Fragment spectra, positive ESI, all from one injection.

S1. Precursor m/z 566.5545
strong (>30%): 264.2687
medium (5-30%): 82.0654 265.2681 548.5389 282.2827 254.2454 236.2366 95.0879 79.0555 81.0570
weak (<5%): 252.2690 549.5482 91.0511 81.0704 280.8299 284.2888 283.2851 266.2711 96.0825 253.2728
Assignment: Tentatively the lipid Cer 36:1;O2 (C36H71NO3, [M+H]+). (p = 0.69). RT 6.5 min.
Assigned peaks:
  82.0654 C5H8N+
  236.2366 C16H30N+
  252.2690 C17H34N+
  264.2687 C18H34N+
  548.5389 C36H70NO2+ loss of H2O

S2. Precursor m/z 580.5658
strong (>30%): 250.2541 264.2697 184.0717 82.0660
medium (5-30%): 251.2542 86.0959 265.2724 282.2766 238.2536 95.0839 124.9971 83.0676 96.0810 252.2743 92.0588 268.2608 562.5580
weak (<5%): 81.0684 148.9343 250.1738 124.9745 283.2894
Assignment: Low-mass fragments fit 96.0810 C6H10N+, 86.0959 C5H12N+. RT 6.7 min.

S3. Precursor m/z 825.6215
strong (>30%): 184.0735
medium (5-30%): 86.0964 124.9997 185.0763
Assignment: Tentative composition C47H87NO8P+. RT 6.8 min.

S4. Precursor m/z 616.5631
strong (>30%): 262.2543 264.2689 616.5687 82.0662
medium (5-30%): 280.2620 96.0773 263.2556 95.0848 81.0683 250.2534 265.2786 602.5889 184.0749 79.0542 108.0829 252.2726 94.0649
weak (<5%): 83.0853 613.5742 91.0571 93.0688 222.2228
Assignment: Tentative composition C40H74NO3+. This scan alone may not settle the call. RT 6.9 min.

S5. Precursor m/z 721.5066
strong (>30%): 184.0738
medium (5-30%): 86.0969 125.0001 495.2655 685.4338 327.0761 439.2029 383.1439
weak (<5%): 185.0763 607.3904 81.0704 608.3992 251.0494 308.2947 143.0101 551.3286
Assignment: Tentative composition C44H70N2O4P+. This ion alone may not settle the call. (p = 0.58). RT 7.2 min.
Assigned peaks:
  86.0969 C5H12N+
  439.2029 C26H32O4P+
  495.2655 C30H40O4P+

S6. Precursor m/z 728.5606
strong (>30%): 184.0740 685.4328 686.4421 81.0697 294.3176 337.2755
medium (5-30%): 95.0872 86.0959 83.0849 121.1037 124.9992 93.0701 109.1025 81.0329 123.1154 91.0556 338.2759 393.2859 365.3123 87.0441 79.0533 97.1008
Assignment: Tentative composition C41H79NO7P+. Likely class: Glycerophospholipids. (p = 0.74). RT 7.3 min.
Assigned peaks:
  79.0533 C6H7+
  81.0329 C5H5O+
  81.0697 C6H9+
  83.0849 C6H11+
  86.0959 C5H12N+
  87.0441 C4H7O2+
  93.0701 C7H9+
  97.1008 C7H13+

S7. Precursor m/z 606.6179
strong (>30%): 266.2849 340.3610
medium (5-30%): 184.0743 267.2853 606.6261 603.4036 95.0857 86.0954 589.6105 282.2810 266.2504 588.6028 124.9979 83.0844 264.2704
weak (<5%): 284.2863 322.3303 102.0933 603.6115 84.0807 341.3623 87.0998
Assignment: Tentative composition C40H80NO2+. This scan alone may not settle the call. (p = 0.86). RT 7.7 min.
Assigned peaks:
  86.0954 C5H12N+
  95.0857 C7H11+
  266.2849 C18H36N+

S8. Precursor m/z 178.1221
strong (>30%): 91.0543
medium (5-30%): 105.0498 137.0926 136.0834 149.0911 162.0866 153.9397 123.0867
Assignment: Tentative composition C11H16NO+. This scan alone may not settle the call. (p = 0.87). RT 8.0 min.
Assigned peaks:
  91.0543 C7H7+ loss of C4H9NO

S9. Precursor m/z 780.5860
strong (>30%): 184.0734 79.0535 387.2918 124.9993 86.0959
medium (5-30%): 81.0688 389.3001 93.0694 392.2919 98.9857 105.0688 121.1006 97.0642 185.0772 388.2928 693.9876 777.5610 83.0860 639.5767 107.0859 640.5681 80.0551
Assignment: C45H83NO7P+; most likely C45H82NO7P as [M+H]+. No structure assigned. Likely class: Glycerophospholipids. This scan alone may not settle the call. (p = 0.75). RT 8.1 min.
Assigned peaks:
  79.0535 C6H7+
  83.0860 C6H11+
  86.0959 C5H12N+
  93.0694 C7H9+
  97.0642 C6H9O+
  107.0859 C8H11+
  121.1006 C9H13+
  387.2918 C28H37N+•
  392.2919 C20H43NO4P+
  640.5681 C42H74NO3+

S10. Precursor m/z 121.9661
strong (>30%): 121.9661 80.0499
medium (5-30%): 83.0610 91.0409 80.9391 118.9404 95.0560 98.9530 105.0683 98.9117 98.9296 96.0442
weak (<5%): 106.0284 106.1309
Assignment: Likely inorganic or metal-containing ion. This scan alone may not settle the call. (p = 0.77). RT 8.4 min.

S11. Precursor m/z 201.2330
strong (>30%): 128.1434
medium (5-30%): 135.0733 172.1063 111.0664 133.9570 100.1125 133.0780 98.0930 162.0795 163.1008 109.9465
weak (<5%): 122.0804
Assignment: C12H29N2+; most likely C12H28N2 as [M+H]+. No structure assigned. RT 8.5 min.

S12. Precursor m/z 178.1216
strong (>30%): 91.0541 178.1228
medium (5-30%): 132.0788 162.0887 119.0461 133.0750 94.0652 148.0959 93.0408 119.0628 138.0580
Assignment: Neutral losses: C2H6O to 132.0788. Low-mass fragments fit 94.0652 C6H8N+, 91.0541 C7H7+. RT 8.5 min.

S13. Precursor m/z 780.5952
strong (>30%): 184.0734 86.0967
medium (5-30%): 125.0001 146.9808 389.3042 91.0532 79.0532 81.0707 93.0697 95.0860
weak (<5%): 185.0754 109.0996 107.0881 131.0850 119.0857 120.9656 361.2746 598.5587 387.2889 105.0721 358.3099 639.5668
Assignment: Tentative composition C45H83NO7P+. Likely class: Glycerophospholipids. (p = 0.88). RT 8.7 min.
Assigned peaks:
  79.0532 C6H7+
  81.0707 C6H9+
  86.0967 C5H12N+
  93.0697 C7H9+
  95.0860 C7H11+
  389.3042 C25H41O3+

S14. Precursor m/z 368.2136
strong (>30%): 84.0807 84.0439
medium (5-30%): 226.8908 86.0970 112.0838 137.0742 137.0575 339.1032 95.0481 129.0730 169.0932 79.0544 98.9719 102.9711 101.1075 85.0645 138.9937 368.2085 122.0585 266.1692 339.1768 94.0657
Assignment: Tentative composition C22H27FN3O+. (p = 0.62). RT 9.2 min.
Structure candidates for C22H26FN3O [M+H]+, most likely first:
  CN(C)C1CCN(CCCOc2ccc(-c3ccc(C#N)cc3)cc2F)C1, p=0.39
  C=CCN(Cc1ccc(F)cc1)C(=O)c1ccc(CCN2CCCC2)nc1, p=0.04
  none of these, p=0.57
Assigned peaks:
  84.0439 C4H6NO+
  84.0807 C5H10N+
  85.0645 C5H9O+
  86.0970 C5H12N+
  101.1075 C5H13N2+
  137.0575 C6H7N3O+•

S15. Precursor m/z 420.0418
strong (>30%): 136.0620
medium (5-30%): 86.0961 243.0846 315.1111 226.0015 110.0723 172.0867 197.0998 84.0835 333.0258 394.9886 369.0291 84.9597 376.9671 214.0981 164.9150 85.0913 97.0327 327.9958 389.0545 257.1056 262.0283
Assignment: Low-mass fragments fit 172.0867 C10H10N3+, 86.0961 C5H12N+. RT 9.2 min.

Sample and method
Organism: Mus musculus
MS platform: maXis
Study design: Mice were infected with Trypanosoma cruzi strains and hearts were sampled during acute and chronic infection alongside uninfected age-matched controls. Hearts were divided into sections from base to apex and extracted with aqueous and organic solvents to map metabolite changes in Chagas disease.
Material: heart tissue
Health: uninfected control
Dataset: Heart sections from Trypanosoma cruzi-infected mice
